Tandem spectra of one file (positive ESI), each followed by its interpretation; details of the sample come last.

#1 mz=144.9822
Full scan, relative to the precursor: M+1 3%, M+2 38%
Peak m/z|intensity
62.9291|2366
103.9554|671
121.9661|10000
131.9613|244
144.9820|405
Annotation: Likely inorganic or metal-containing ion. (p = 0.80). Retention time: 22.0 min. Collision energy 40.

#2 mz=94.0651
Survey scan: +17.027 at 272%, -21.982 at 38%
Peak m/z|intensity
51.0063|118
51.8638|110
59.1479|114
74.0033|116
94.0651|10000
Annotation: Ion formula probably C6H8N+. This ion alone may not settle the call. Retention time: 22.0 min. Collision energy 40.

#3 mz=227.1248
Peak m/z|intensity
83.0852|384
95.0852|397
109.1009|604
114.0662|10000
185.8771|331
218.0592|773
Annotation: Possibly a dimer of the ion at 114.0662. Low-mass fragments fit 114.0662 C4H8N3O+. Tentative formulas, best first: C8H15N6O2+ (78% of fragment height). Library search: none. Retention time: 22.0 min. Collision energy 40.

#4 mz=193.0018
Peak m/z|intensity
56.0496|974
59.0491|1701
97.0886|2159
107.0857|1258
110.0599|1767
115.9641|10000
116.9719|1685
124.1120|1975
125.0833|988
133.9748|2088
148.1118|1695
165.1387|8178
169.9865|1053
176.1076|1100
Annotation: Low-mass fragments fit 56.0496 C3H6N+. No confident formula. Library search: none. The spectrum may be mixed. Retention time: 22.0 min. Collision energy 40.

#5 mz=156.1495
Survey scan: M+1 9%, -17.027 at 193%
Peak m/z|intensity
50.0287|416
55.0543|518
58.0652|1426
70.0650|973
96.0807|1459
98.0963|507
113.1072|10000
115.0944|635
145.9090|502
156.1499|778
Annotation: Likely formula C8H17N3 ([M+H]+, ion C8H18N3+). (p = 0.87). Retention time: 22.0 min. Collision energy 40.
Peak formulas, by exact mass: 55.0543 C4H7+; 58.0652 C3H8N+ (C5H10N2 lost); 70.0650 C4H8N+ (C4H10N2 lost); 96.0807 C6H10N+ (C2H8N2 lost); 98.0963 C6H12N+ (C2H6N2 lost); 113.1072 C6H13N2+ (C2H5N lost); 156.1499 C8H18N3+ precursor
Structure candidates for C8H17N3 [M+H]+, most likely first: 1-[2-(aziridin-1-yl)ethyl]piperazine, C1CN(CCN2CC2)CCN1, p=0.10; other, p=0.90

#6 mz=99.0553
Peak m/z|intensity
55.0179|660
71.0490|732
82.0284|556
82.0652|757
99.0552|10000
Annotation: Ion formula C4H7N2O+; adduct and structure open. The spectrum may be mixed. Retention time: 22.0 min. Collision energy 40.

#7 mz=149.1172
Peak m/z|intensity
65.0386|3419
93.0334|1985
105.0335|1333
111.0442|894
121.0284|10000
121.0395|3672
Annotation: Ion formula probably C7H17O3+. The spectrum may be mixed. Retention time: 22.0 min. Collision energy 40.

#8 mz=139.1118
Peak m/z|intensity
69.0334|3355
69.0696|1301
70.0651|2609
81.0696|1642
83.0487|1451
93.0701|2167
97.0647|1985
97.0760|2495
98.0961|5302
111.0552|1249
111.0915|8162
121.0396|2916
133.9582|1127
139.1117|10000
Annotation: Low-mass fragments fit 111.0915 C6H11N2+, 98.0961 C6H12N+, 97.0760 C5H9N2+, 97.0647 C6H9O+, 93.0701 C7H9+, 83.0487 C5H7O+, 81.0696 C6H9+, 70.0651 C4H8N+, 69.0696 C5H9+, 69.0334 C4H5O+. Commonly read as 70.0651 (proline immonium), though other structures fit. No confident formula. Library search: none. The spectrum may be mixed. Retention time: 22.1 min. Collision energy 40.

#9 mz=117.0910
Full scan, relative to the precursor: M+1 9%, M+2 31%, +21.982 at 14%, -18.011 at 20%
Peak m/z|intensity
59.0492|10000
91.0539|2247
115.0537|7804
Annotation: Ion formula C6H13O2+; adduct and structure open. Retention time: 22.1 min. Collision energy 40.

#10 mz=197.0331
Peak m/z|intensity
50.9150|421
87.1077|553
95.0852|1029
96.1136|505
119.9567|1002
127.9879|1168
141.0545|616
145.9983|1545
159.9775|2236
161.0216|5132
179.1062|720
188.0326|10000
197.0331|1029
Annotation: No confident formula. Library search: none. Retention time: 22.1 min. Collision energy 40.

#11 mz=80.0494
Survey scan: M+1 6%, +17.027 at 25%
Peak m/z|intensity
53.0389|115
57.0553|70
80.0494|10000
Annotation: Ion formula C5H6N+; adduct and structure open. A better scan would help confirm this. (p = 0.98). Retention time: 22.1 min. Collision energy 40.
Peak formulas, by exact mass: 53.0389 C4H5+ (HCN lost); 80.0494 C5H6N+ precursor

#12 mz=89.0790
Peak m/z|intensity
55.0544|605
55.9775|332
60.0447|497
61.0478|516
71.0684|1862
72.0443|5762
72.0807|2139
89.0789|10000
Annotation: Likely formula C4H9NO ([M+H]+, ion C4H10NO+). What was isolated is the M+1 isotope of that ion. (p = 0.92) The spectrum may be mixed. Retention time: 22.1 min. Collision energy 40.

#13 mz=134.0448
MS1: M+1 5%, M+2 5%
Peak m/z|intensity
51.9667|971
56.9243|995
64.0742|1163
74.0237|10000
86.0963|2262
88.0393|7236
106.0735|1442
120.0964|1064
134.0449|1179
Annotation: [M+H]+ of C4H7NO4, probably Aspartic acid, NC(CC(=O)O)C(=O)O. A better scan would help confirm this. (p = 0.90). Retention time: 22.1 min. Collision energy 40.
Peak formulas, by exact mass: 74.0237 C2H4NO2+ (C2H4O2 lost); 88.0393 C3H6NO2+ (CH2O2 lost); 134.0449 C4H8NO4+ precursor
Structure candidates for C4H7NO4 [M+H]+, most likely first: Aspartic acid, NC(CC(=O)O)C(=O)O, p=0.90; other, p=0.10

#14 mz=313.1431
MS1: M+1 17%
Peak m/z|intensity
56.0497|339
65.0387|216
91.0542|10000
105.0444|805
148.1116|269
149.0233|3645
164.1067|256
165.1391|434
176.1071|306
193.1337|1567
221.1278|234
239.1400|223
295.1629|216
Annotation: Low-mass fragments fit 105.0444 C6H5N2+, 91.0542 C7H7+. Commonly read as 91.0542 (benzyl or tropylium), though other structures fit. No confident formula. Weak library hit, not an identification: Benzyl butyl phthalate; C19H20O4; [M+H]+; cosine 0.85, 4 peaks. Retention time: 22.1 min. Collision energy 40.

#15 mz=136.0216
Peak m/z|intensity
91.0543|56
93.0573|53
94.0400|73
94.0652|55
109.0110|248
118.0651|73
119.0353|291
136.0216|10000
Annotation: Ion formula probably C7H6NS+. The spectrum may be mixed. Retention time: 22.1 min. Collision energy 40.

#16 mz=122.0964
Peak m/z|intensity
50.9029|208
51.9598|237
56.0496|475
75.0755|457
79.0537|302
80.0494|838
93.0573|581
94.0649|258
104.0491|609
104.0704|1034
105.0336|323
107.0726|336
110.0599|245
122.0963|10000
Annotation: Likely formula C8H11N ([M+H]+, ion C8H12N+). The spectrum may be mixed. Retention time: 22.1 min. Collision energy 40.

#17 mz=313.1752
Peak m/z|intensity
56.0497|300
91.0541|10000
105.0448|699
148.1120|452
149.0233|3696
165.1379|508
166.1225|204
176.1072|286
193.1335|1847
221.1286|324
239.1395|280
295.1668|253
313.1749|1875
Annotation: Tentative formulas, best first: C15H25N2O5+ (91% of fragment height). Top candidate: [M+H]+ of C15H24N2O5. Assuming C15H25N2O5+: fragment formulas: 193.1335 C11H17N2O+, 165.1379 C10H17N2+, 149.0233 C8H5O3+, 148.1120 C10H14N+, 105.0448 C6H5N2+, 91.0541 C7H7+. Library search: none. The spectrum may be mixed. Retention time: 22.1 min. Collision energy 40.

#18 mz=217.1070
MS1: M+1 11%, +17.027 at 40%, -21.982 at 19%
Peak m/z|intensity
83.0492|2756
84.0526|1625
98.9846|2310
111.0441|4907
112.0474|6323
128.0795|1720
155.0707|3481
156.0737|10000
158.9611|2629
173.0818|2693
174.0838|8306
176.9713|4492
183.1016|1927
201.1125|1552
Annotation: Ion formula C10H17O5+; adduct and structure open. This ion alone may not settle the call. Some main peaks are unassigned, so the spectrum may be mixed. Retention time: 22.1 min. Collision energy 40.

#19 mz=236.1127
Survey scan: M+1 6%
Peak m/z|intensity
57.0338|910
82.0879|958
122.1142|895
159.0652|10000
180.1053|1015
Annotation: [M+NH4]+ of C9H14O6; a weak lead is triacetin, CC(=O)OCC(COC(C)=O)OC(C)=O or something close to it. (p = 0.62). Retention time: 22.1 min. Collision energy 40.
Peak formulas, by exact mass: 57.0338 C3H5O+; 159.0652 C7H11O4+ (C2H7NO2 lost)
Structure candidates for C9H14O6 [M+NH4]+, most likely first: triacetin, CC(=O)OCC(COC(C)=O)OC(C)=O, p=0.48; other, p=0.52

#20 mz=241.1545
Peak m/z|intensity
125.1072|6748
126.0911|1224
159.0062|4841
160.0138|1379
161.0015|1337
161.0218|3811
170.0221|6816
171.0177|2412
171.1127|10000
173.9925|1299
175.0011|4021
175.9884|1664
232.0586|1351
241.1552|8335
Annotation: Ion formula probably C12H21N2O3+. The spectrum may be mixed. Retention time: 22.1 min. Collision energy 40.

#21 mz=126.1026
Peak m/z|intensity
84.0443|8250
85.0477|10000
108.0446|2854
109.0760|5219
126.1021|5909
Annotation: Likely formula C6H11N3 ([M+H]+, ion C6H12N3+). The spectrum may be mixed. Retention time: 22.2 min. Collision energy 40.

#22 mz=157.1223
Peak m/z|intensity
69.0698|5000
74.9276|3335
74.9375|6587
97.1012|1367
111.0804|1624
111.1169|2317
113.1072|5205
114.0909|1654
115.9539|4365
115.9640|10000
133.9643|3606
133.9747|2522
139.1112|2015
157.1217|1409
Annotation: Likely formula C9H16O2 ([M+H]+, ion C9H17O2+). Some main peaks are unassigned, so the spectrum may be mixed. The spectrum may be mixed. Retention time: 22.2 min. Collision energy 40.

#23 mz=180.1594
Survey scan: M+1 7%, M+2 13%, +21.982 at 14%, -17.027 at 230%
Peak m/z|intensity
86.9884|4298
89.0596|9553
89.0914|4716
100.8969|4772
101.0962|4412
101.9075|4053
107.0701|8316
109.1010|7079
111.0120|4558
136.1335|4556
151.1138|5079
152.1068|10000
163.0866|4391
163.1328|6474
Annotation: Ion formula probably C8H22NO3+. Retention time: 22.2 min. Collision energy 40.

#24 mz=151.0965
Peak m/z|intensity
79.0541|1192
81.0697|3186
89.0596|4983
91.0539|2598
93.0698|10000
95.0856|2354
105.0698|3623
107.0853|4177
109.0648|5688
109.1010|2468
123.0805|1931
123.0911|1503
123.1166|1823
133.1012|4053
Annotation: Ion formula C6H15O4+; adduct and structure open. Some main peaks are unassigned, so the spectrum may be mixed. The spectrum may be mixed. Retention time: 22.2 min. Collision energy 40.

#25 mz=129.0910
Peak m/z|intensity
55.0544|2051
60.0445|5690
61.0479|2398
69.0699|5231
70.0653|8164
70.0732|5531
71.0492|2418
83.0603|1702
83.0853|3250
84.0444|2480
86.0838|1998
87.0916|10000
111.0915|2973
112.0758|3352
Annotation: Mass differences fit CH2O2 to 83.0853, C2H4O2 to 69.0699. Low-mass fragments fit 87.0916 C4H11N2+, 84.0444 C4H6NO+, 83.0853 C6H11+, 83.0603 C4H7N2+, 71.0492 C4H7O+, 70.0653 C4H8N+, 69.0699 C5H9+, 60.0445 C2H6NO+, 55.0544 C4H7+. Commonly read as 84.0444 (glutamate or glutamine fragment), 70.0653 (proline immonium), though other structures fit. No confident formula. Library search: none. The spectrum may be mixed. Retention time: 22.2 min. Collision energy 40.

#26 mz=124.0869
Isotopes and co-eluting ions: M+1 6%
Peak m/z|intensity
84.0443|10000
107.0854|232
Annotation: Ion formula probably C6H10N3+. Some main peaks are unassigned, so the spectrum may be mixed. Retention time: 22.3 min. Collision energy 40.

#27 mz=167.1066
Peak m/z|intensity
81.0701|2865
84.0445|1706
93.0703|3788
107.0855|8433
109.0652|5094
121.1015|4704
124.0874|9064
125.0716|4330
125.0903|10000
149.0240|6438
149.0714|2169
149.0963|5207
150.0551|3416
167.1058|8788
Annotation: Ion formula C10H15O2+; adduct and structure open. (p = 0.99) The spectrum may be mixed. Retention time: 22.3 min. Collision energy 40.
Peak formulas, by exact mass: 81.0701 C6H9+ (C4H6O2 lost); 93.0703 C7H9+ (C3H6O2 lost); 107.0855 C8H11+ (C2H4O2 lost); 109.0652 C7H9O+ (C3H6O lost); 121.1015 C9H13+ (CH2O2 lost); 149.0963 C10H13O+ (H2O lost); 167.1058 C10H15O2+ precursor

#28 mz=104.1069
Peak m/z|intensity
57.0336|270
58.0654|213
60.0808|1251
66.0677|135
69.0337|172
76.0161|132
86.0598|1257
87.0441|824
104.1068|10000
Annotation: Ion formula C5H14NO+; adduct and structure open. A better scan would help confirm this. The spectrum may be mixed. Retention time: 22.3 min. Collision energy 40.

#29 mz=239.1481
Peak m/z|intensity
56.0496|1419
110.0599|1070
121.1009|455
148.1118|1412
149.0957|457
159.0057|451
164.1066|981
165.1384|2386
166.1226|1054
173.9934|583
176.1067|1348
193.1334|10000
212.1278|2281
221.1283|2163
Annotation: Low-mass fragments fit 165.1384 C10H17N2+, 164.1066 C10H14NO+, 110.0599 C6H8NO+, 56.0496 C3H6N+. No confident formula. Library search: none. The spectrum may be mixed. Retention time: 22.3 min. Collision energy 40.

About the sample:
Mass spectrometer: Thermo Q Exactive HF-X Orbitrap
This injection: method: data-dependent MS/MS, positive mode; run type: pooled QC; material: Brain; chromatography: HILIC; SeQuant ZIC- pHILIC (150 x 2.1mm,5um)
Title: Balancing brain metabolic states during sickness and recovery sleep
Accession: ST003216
